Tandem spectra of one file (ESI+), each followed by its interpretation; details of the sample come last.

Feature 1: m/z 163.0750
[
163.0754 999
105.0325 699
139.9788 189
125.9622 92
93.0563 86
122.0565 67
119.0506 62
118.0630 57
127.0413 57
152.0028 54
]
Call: Ion formula probably C10H11O2+. This scan alone may not settle the call. tR 0.6 min.

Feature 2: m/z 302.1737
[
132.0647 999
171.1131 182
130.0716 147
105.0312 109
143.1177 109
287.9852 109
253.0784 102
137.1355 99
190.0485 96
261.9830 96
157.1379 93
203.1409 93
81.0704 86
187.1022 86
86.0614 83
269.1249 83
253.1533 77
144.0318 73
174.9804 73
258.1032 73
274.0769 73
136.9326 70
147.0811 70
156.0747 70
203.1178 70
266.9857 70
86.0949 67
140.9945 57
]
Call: Fragments with one fitting formula: 132.0647 C5H10NO3+, 81.0704 C6H9+. No confident formula. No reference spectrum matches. tR 0.7 min.

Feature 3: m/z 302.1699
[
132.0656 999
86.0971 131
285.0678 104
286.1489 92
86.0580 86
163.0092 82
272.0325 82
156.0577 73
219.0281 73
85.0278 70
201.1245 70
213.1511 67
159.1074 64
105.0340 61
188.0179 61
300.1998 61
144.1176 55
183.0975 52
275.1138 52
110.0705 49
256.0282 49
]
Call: Fragments with one fitting formula: 132.0656 C5H10NO3+, 86.0971 C5H12N+, 85.0278 C4H5O2+. No confident formula. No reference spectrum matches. tR 0.8 min.

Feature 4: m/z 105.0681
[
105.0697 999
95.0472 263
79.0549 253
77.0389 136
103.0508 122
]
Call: The ion is C8H9+. tR 0.8 min.
Assigned peaks: 77.0389 C6H5+ loss of C2H4 | 79.0549 C6H7+ loss of C2H2 | 105.0697 C8H9+ (precursor)

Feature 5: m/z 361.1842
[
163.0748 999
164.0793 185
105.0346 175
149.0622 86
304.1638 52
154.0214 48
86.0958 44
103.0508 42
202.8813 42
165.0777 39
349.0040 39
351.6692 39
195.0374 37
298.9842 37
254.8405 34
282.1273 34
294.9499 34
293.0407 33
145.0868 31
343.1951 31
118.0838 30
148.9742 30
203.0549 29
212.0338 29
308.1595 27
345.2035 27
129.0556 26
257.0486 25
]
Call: Tentatively Di(propylene glycol) dibenzoate, CC(COCC(C)OC(=O)c1ccccc1)OC(=O)c1ccccc1 or a related isomer (C20H22O5, [M+NH4]+). The selected precursor is its M+1 isotope peak. tR 0.9 min.

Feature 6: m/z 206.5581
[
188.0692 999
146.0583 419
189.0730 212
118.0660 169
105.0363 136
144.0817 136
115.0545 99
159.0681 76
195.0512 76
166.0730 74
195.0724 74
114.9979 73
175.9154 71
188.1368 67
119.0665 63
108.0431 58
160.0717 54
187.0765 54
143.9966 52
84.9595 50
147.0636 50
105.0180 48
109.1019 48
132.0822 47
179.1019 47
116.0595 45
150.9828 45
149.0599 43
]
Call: No confident formula. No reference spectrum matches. tR 1.0 min.

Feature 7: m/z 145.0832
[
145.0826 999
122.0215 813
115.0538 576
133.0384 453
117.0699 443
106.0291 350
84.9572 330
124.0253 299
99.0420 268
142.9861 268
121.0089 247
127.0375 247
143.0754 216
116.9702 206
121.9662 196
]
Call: Neutral losses: C2H6O to 99.0420. No confident formula. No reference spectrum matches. tR 1.2 min.

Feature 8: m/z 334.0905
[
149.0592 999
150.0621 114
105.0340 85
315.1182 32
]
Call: No confident formula. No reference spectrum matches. tR 1.7 min.

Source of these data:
Source: Homo sapiens
MS platform: impact
Study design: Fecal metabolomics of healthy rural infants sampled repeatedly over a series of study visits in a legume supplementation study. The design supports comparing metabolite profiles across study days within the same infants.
Time: day 18
Method: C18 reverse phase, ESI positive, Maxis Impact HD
Clinical group: healthy
Material: feces
Extract: ethanol-water (9:1)
Study: Malawi Legume Study
